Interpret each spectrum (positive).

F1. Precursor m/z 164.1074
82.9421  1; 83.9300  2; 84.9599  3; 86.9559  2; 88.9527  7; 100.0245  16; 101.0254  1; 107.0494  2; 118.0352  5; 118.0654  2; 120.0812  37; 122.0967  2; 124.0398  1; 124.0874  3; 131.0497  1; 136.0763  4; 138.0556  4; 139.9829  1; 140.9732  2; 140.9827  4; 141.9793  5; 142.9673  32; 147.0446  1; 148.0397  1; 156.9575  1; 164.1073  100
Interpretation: Best ion formula, uncertain: C10H14NO+. May be an in-source fragment. Elutes at 0.6 min.

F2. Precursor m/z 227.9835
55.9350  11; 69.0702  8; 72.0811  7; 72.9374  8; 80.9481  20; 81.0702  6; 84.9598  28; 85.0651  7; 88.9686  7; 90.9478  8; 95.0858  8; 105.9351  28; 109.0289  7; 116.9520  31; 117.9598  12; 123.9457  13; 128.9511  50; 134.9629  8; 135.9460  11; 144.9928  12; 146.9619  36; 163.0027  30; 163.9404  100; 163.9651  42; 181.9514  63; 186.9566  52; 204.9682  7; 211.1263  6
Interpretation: Likely inorganic or metal-containing ion. Elutes at 0.7 min.

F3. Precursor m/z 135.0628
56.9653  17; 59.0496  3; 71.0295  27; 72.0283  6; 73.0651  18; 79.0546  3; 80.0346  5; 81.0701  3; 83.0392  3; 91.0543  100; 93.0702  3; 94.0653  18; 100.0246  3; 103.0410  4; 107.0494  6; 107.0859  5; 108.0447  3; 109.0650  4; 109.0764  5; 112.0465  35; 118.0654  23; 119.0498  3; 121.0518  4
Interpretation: No confident formula. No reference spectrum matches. Elutes at 1.6 min.

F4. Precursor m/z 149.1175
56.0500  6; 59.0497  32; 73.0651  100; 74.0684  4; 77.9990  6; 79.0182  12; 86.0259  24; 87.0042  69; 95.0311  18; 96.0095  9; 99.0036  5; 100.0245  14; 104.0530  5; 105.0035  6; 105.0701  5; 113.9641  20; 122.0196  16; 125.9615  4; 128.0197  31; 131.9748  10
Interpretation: C7H17O3+; most likely C7H16O3 as [M+H]+. No structure assigned. Much of the strong signal is not assigned to this ion. Elutes at 1.8 min.

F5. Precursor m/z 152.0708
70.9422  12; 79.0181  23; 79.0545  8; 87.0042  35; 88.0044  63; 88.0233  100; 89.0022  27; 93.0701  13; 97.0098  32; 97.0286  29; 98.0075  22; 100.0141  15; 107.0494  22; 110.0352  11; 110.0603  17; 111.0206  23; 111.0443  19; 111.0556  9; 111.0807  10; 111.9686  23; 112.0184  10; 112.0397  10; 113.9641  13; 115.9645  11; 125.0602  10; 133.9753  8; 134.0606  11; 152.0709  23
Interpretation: Best ion formula, uncertain: C8H10NO2+. This spectrum alone may not be enough to confirm it. Much of the strong signal is not assigned to this ion. Elutes at 2.0 min.

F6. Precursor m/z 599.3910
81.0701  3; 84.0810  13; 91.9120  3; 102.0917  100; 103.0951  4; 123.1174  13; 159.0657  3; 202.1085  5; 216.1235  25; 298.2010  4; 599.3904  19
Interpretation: Fragments with one fitting formula: 123.1174 C9H15+, 102.0917 C5H12NO+, 84.0810 C5H10N+. Formula candidates: C31H55N2O9+, score 0.37. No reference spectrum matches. Elutes at 2.2 min.

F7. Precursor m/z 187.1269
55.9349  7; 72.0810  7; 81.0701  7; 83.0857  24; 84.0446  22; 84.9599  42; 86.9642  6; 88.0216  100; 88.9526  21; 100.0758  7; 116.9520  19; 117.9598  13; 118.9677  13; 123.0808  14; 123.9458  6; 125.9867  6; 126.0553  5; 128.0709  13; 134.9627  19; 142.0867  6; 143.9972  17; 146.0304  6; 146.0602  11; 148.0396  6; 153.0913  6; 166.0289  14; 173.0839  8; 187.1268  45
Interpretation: Best ion formula, uncertain: C9H19N2S+. This spectrum alone may not be enough to confirm it. Much of the strong signal is not assigned to this ion. Elutes at 3.0 min.

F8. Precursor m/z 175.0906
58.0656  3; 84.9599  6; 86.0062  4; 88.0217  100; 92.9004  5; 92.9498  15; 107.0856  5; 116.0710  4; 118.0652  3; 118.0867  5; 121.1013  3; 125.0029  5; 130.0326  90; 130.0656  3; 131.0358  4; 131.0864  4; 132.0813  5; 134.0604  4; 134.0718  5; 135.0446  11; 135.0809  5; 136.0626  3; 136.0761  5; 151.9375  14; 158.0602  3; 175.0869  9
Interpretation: Precursor loses C2H7N to 130.0326. No confident formula. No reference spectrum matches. Elutes at 4.2 min.

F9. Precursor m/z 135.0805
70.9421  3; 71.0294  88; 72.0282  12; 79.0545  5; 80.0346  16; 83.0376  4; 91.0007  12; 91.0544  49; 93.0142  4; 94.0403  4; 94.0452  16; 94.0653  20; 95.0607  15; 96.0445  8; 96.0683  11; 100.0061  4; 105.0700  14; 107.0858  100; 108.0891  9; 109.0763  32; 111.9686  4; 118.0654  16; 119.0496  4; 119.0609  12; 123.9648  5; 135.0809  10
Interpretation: The ion is C9H11O+. May be an in-source fragment. Much of the strong signal is not assigned to this ion. Elutes at 4.8 min.

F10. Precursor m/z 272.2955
57.0704  8 [C4H9+]; 58.0657  1 [C3H8N+]; 60.0449  1 [C2H6NO+]; 62.0605  8 [C2H8NO+]; 69.0702  1 [C5H9+]; 70.0655  1 [C4H8N+]; 71.0858  7 [C5H11+]; 72.0810  1 [C4H10N+]; 85.1013  3 [C6H13+]; 86.0966  1 [C5H12N+]; 88.0757  4 [C4H10NO+]; 90.0550  14; 95.0856  1 [C7H11+]; 99.0441  1; 102.0915  1 [C5H12NO+]; 106.0864  1; 121.0287  3; 121.9254  1; 122.0607  1; 167.0341  1; 195.1387  1; 203.2113  1; 229.1452  1; 254.2479  4; 254.2842  4 [C17H36N+]; 255.2879  1; 256.2635  4 [C16H34NO+]; 272.2950  100 [C17H38NO+ (precursor)]
Interpretation: Best ion formula, uncertain: C17H38NO+. Elutes at 5.1 min.
Structure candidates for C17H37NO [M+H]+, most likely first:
- CCCCCCCCCCCCCC(C)NCCO (in silico) (11%)
- none of these (89%)

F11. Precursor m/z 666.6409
56.0500  7 [C3H6N+]; 57.0704  14 [C4H9+]; 60.0449  80 [C2H6NO+]; 67.0546  9 [C5H7+]; 69.0703  11 [C5H9+]; 71.0859  10 [C5H11+]; 81.0701  16 [C6H9+]; 82.0653  8 [C5H8N+]; 83.0858  12 [C6H11+]; 85.1014  6 [C6H13+]; 95.0858  16 [C7H11+]; 97.1014  9 [C7H13+]; 109.1015  10 [C8H13+]; 236.2376  39 [C16H30N+]; 237.2409  8; 250.2531  7 [C17H32N+]; 252.2687  14 [C17H34N+]; 254.2484  7 [C16H32NO+]; 264.2690  100 [C18H34N+]; 265.2530  8 [C18H33O+]; 265.2726  17; 282.2795  48 [C18H36NO+]; 292.3004  7 [C20H38N+]; 300.2900  21 [C18H38NO2+]; 318.3008  7 [C18H40NO3+]; 648.6302  14 [C42H82NO3+]; 649.6344  9; 650.6445  14
Interpretation: C42H84NO4+; most likely C42H83NO4 as [M+H]+. No structure assigned. Elutes at 5.7 min.

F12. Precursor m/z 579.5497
69.0703  7 [C5H9+]; 97.1013  8 [C7H13+]; 240.2687  17 [C16H34N+]; 268.3001  18 [C18H38N+]; 279.2796  11 [C18H35N2+]; 280.2637  36 [C18H34NO+]; 281.2951  24 [C18H37N2+]; 282.2795  94 [C18H36NO+]; 283.2828  16; 295.2748  36 [C18H35N2O+]; 296.2589  68 [C18H34NO2+]; 296.2953  8 [C19H38NO+]; 297.2628  9; 297.2902  11 [C18H37N2O+]; 299.3058  16 [C18H39N2O+]; 308.2950  16 [C20H38NO+]; 309.3266  28 [C20H41N2+]; 310.3108  100 [C20H40NO+]; 311.3147  13; 313.2856  12 [C18H37N2O2+]; 323.3062  23 [C20H39N2O+]; 324.2904  62 [C20H38NO2+]; 325.2935  12; 327.3372  16 [C20H43N2O+]; 341.3166  10 [C20H41N2O2+]; 562.5919  9; 563.5510  9; 579.5439  12 [C36H71N2O3+ (precursor)]
Interpretation: C36H71N2O3+; most likely C36H70N2O3 as [M+H]+. No structure assigned. Elutes at 6.9 min.
Structure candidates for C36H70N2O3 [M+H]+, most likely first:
- CCCCCCCCCCCCCCCC(=O)NCCN(C(C)=O)C(=O)CCCCCCCCCCCCCCC (in silico) (15%)
- none of these (85%)

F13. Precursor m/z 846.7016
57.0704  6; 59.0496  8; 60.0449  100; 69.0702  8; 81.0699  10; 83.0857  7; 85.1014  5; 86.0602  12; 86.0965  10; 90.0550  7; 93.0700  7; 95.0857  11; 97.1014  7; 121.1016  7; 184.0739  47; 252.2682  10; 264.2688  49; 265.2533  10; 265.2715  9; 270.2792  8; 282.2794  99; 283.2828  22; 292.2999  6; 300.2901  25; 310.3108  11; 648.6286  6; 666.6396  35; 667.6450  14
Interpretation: Precursor loses C6H12O6 to 666.6396. Fragments with one fitting formula: 121.1016 C9H13+, 97.1014 C7H13+, 95.0857 C7H11+, 93.0700 C7H9+, 90.0550 C3H8NO2+, 86.0965 C5H12N+, 86.0602 C4H8NO+, 85.1014 C6H13+, 83.0857 C6H11+, 81.0699 C6H9+, 69.0702 C5H9+, 60.0449 C2H6NO+, 59.0496 C3H7O+, 57.0704 C4H9+. No confident formula. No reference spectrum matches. Elutes at 7.0 min.

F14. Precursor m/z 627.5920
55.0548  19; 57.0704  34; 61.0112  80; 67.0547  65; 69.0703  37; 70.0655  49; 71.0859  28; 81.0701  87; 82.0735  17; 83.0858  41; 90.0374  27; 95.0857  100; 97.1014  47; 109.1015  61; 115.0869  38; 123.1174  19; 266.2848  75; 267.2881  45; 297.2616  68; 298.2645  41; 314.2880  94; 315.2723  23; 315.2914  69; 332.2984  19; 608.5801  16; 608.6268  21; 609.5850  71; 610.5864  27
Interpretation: Fragments with one fitting formula: 123.1174 C9H15+, 115.0869 C5H11N2O+, 109.1015 C8H13+, 97.1014 C7H13+, 95.0857 C7H11+, 83.0858 C6H11+, 81.0701 C6H9+, 71.0859 C5H11+, 70.0655 C4H8N+, 69.0703 C5H9+, 67.0547 C5H7+, 57.0704 C4H9+, 55.0548 C4H7+. No confident formula. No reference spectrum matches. Elutes at 7.4 min.

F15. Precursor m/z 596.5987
55.0548  13 [C4H7+]; 57.0704  13 [C4H9+]; 60.0449  47 [C2H6NO+]; 61.0112  11; 67.0546  23 [C5H7+]; 69.0703  19 [C5H9+]; 70.0655  60 [C4H8N+]; 71.0860  13 [C5H11+]; 81.0702  36 [C6H9+]; 83.0858  19 [C6H11+]; 95.0857  40 [C7H11+]; 97.1015  16 [C7H13+]; 109.1016  25 [C8H13+]; 115.0870  100; 116.0711  11 [C5H10NO2+]; 238.2535  35 [C16H32N+]; 256.2638  59 [C16H34NO+]; 266.2846  28 [C18H36N+]; 282.2798  45 [C18H36NO+]; 284.2952  34 [C18H38NO+]; 309.3275  12; 310.3111  30 [C20H40NO+]; 312.3268  26 [C20H42NO+]; 314.2881  14; 337.2857  13; 340.3582  33 [C22H46NO+]; 578.5880  77 [C38H76NO2+]; 579.5916  36
Interpretation: The ion is C38H78NO3+. Class: Sphingolipids. Elutes at 7.6 min.

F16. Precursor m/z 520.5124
55.0548  18 [C4H7+]; 57.0340  6 [C3H5O+]; 57.0704  27 [C4H9+]; 67.0547  42 [C5H7+]; 69.0703  37 [C5H9+]; 71.0858  22 [C5H11+]; 79.0545  26 [C6H7+]; 81.0701  36 [C6H9+]; 82.0655  5 [C5H8N+]; 83.0857  42 [C6H11+]; 85.1014  5 [C6H13+]; 93.0700  30 [C7H9+]; 95.0857  46 [C7H11+]; 97.1013  29 [C7H13+]; 107.0859  13 [C8H11+]; 109.1016  22 [C8H13+]; 121.1017  29 [C9H13+]; 135.1173  25 [C10H15+]; 184.0739  23; 256.2637  14 [C16H34NO+]; 264.2690  100 [C18H34N+]; 265.2720  19; 280.2640  100 [C18H34NO+]; 281.2673  24; 502.4632  5; 502.4989  100 [C34H64NO+]; 503.5027  43; 520.5114  62 [C34H66NO2+ (precursor)]
Interpretation: C34H66NO2+; most likely C34H67NO3 as [M+H-H2O]+. No structure assigned. Class: Sphingolipids. Elutes at 7.7 min.

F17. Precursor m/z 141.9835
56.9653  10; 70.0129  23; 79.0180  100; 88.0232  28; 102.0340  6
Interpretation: Fragments with one fitting formula: 79.0180 C5H3O+. No confident formula. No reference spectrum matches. Elutes at 7.8 min.

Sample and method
Organism or sample type: Mus musculus
Instrument: Q-Exactive
Material: feces
Study: assorted dataset
